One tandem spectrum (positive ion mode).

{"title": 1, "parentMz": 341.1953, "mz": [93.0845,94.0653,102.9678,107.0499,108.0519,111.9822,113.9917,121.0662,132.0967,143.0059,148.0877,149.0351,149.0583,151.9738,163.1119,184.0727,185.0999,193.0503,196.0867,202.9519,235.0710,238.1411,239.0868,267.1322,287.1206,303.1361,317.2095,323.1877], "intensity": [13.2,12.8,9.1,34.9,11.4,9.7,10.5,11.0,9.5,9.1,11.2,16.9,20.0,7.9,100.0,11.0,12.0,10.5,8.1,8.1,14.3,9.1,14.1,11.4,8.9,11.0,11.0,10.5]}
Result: Fragments with one fitting formula: 107.0499 C7H7O+, 94.0653 C6H8N+. Formula: undetermined. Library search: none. RT 5.9 min.

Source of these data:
MS platform: maXis
Run type: blank
Project: CF Strains Todd Hewitt Agar
